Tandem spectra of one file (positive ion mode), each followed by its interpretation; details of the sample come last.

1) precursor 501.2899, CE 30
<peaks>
58.0419 = 7
59.0497 = 6 (C3H7O+)
67.9938 = 6
73.0289 = 28 (C3H5O2+)
73.0654 = 5 (C4H9O+)
80.0547 = 13
87.0442 = 50 (C4H7O2+)
89.0598 = 100 (C4H9O2+)
90.0633 = 4
102.0675 = 10
103.0390 = 44 (C4H7O3+)
103.0754 = 4
107.0706 = 3
109.0576 = 5
113.0599 = 3
124.0811 = 5
129.0545 = 6 (C6H9O3+)
131.0704 = 8 (C6H11O3+)
133.0859 = 54
147.0657 = 3
155.0992 = 9
164.1048 = 3
175.0967 = 6 (C8H15O4+)
177.1122 = 27 (C8H17O4+)
191.0920 = 3
199.1252 = 9
221.1386 = 10 (C10H21O5+)
243.1519 = 3
</peaks>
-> Ion formula probably C22H45O12+. Another ion of the same compound would help confirm this. Estimated probability 0.52. Eluted at 8.7 min.

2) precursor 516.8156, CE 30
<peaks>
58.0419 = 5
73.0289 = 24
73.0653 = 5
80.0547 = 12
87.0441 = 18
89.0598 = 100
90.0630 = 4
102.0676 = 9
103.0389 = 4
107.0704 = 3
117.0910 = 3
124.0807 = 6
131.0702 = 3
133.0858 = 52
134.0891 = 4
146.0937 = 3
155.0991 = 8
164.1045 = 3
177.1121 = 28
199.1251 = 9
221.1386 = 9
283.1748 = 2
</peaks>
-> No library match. Formula: undetermined. Fragments with one fitting formula: 89.0598 C4H9O2+, 87.0441 C4H7O2+, 73.0289 C3H5O2+. The spectrum may be mixed. Eluted at 8.7 min.

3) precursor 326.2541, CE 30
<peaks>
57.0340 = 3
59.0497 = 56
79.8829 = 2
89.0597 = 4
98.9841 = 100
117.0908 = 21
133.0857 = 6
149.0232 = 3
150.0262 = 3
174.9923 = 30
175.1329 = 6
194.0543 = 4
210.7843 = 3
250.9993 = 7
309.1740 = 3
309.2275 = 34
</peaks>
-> Ion formula C15H36NO6+; adduct and structure open. Much of the strong signal is not assigned to this ion. Eluted at 8.7 min.

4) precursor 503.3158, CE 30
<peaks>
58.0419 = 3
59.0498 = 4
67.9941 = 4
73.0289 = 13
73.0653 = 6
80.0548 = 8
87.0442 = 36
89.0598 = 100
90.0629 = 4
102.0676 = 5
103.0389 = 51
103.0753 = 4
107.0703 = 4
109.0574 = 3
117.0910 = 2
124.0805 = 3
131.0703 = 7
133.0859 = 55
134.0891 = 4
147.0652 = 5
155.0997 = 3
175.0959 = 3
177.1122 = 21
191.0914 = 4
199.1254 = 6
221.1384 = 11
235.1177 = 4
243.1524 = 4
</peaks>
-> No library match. Formula: undetermined. Fragments with one fitting formula: 131.0703 C6H11O3+, 103.0389 C4H7O3+, 89.0598 C4H9O2+, 87.0442 C4H7O2+, 73.0653 C4H9O+, 73.0289 C3H5O2+. The spectrum may be mixed. Eluted at 8.7 min.

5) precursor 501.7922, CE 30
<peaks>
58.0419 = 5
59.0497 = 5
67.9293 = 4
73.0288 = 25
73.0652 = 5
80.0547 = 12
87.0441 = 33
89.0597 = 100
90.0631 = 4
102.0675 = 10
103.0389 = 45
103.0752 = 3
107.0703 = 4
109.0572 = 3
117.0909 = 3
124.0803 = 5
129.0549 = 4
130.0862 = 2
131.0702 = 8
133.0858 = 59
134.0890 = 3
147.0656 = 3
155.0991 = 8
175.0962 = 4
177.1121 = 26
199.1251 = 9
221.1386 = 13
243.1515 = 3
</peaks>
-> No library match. Formula: undetermined. Fragments with one fitting formula: 131.0702 C6H11O3+, 103.0389 C4H7O3+, 89.0597 C4H9O2+, 87.0441 C4H7O2+, 73.0652 C4H9O+, 73.0288 C3H5O2+, 59.0497 C3H7O+. The spectrum may be mixed. Eluted at 8.7 min.

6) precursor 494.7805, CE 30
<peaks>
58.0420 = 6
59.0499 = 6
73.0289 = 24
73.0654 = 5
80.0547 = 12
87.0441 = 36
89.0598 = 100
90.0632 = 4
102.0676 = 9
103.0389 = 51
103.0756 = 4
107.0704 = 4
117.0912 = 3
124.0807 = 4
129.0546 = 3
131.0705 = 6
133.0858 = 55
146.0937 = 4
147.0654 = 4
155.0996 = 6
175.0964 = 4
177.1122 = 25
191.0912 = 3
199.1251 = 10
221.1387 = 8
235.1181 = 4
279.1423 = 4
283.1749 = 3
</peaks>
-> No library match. Formula: undetermined. Fragments with one fitting formula: 131.0705 C6H11O3+, 103.0389 C4H7O3+, 89.0598 C4H9O2+, 87.0441 C4H7O2+, 73.0289 C3H5O2+. The spectrum may be mixed. Eluted at 8.7 min.

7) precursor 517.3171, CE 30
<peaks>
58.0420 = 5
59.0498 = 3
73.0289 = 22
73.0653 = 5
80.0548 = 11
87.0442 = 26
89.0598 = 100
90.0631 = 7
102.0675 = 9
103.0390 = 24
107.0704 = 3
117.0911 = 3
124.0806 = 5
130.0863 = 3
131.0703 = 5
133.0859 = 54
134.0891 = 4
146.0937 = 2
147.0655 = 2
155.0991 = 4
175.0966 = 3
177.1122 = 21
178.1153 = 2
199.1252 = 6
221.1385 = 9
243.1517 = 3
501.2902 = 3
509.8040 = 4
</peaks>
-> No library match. Formula: undetermined. Fragments with one fitting formula: 103.0390 C4H7O3+, 89.0598 C4H9O2+, 87.0442 C4H7O2+, 73.0653 C4H9O+, 73.0289 C3H5O2+. The spectrum may be mixed. Eluted at 8.8 min.

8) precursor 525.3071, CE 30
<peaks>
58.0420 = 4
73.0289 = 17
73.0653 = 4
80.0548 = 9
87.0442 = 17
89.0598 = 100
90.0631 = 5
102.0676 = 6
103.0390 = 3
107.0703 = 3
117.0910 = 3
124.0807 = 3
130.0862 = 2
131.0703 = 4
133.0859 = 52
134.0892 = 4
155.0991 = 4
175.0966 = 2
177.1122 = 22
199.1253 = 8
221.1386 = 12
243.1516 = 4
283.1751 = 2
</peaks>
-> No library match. Formula: undetermined. Fragments with one fitting formula: 89.0598 C4H9O2+, 87.0442 C4H7O2+, 73.0289 C3H5O2+. The spectrum may be mixed. Eluted at 8.8 min.

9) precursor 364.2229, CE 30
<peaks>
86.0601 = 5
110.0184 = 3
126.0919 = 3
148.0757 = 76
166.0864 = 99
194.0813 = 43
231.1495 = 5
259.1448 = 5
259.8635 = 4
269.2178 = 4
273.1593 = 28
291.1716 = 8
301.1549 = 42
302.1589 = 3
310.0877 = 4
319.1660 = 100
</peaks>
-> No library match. Ranked ion formulas (unconfirmed): C19H30N3O4+ (86% of fragment height). Top candidate: [M+H]+ of C19H29N3O4. If C19H30N3O4+: assigned ions: 319.1660 C17H23N2O4+, 301.1549 C17H21N2O3+, 291.1716 C16H23N2O3+, 273.1593 C16H21N2O2+, 259.1448 C15H19N2O2+, 231.1495 C14H19N2O+, 194.0813 C10H12NO3+, 166.0864 C9H12NO2+, 148.0757 C9H10NO+, 86.0601 C4H8NO+. Precursor loses C2H7N to 319.1660, C3H9NO2 to 273.1593. Eluted at 8.8 min.

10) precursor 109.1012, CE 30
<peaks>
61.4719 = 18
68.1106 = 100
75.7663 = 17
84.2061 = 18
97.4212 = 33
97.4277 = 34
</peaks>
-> Ion formula probably C8H13+. Possibly formed in the source. Much of the strong signal is not assigned to this ion. Eluted at 8.8 min.

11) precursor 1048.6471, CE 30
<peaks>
73.0288 = 3
73.0653 = 4
87.0442 = 29 (C4H7O2+)
89.0598 = 100 (C4H9O2+)
107.0705 = 3
117.0909 = 2
130.0863 = 2
131.0702 = 7 (C6H11O3+)
133.0859 = 45
175.0961 = 3
177.1121 = 13 (C8H17O4+)
221.1390 = 3
1031.6202 = 17 (C46H95O24+ (NH3 lost))
1032.6301 = 3
1048.6473 = 42 (precursor)
</peaks>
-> [M+NH4]+ of C46H94O24; best candidate, uncertain: OCCOCCOCCOCCOCCOCCOCCOCCOCCOCCOCCOCCOCCOCCOCCOCCOCCOCCOCCOCCOCCOCCOCCO. Estimated probability 0.66. Eluted at 8.8 min.
Possible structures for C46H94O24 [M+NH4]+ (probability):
- OCCOCCOCCOCCOCCOCCOCCOCCOCCOCCOCCOCCOCCOCCOCCOCCOCCOCCOCCOCCOCCOCCOCCO: 0.66
- not listed: 0.34

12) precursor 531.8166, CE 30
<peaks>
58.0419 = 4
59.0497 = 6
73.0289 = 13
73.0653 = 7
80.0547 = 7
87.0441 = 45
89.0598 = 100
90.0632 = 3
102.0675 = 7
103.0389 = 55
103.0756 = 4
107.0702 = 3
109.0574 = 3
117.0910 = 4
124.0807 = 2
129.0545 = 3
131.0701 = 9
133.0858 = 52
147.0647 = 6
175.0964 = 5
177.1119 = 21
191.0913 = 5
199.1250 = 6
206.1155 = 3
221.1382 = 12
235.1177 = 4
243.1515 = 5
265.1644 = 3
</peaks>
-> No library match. Formula: undetermined. Fragments with one fitting formula: 131.0701 C6H11O3+, 103.0389 C4H7O3+, 89.0598 C4H9O2+, 87.0441 C4H7O2+, 73.0653 C4H9O+, 73.0289 C3H5O2+, 59.0497 C3H7O+. Eluted at 8.8 min.

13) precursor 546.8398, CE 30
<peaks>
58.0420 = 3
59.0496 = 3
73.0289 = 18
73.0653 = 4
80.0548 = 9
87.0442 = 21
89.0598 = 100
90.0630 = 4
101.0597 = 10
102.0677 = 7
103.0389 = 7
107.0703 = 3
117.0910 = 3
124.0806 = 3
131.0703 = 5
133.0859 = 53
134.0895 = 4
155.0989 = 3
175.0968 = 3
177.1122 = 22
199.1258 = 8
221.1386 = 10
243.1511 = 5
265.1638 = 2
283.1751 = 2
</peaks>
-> Likely multiply charged ion. Another ion of the same compound would help confirm this. Estimated probability 0.90. The spectrum may be mixed. Eluted at 8.8 min.

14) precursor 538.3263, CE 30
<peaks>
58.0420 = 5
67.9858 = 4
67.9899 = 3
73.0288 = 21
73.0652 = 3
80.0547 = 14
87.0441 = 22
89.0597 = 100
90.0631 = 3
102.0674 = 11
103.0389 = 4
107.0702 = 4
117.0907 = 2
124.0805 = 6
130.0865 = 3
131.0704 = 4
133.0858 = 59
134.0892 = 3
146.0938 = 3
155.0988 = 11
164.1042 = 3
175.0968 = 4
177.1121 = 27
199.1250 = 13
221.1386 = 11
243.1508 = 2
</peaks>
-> Likely multiply charged ion. Another ion of the same compound would help confirm this. Estimated probability 0.90. Eluted at 8.8 min.

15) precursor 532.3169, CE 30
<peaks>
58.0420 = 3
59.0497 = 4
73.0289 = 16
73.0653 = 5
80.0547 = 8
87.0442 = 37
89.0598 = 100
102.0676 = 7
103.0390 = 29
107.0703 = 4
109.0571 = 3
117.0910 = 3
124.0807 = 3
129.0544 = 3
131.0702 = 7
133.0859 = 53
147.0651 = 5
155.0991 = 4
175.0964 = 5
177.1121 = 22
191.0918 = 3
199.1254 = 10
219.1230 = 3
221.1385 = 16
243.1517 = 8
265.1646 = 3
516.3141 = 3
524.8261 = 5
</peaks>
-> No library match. Formula: undetermined. Fragments with one fitting formula: 131.0702 C6H11O3+, 103.0390 C4H7O3+, 89.0598 C4H9O2+, 87.0442 C4H7O2+, 73.0653 C4H9O+, 73.0289 C3H5O2+. The spectrum may be mixed. Eluted at 8.8 min.

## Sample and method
MS platform: Thermo Scientific Q Exactive Plus
Accession: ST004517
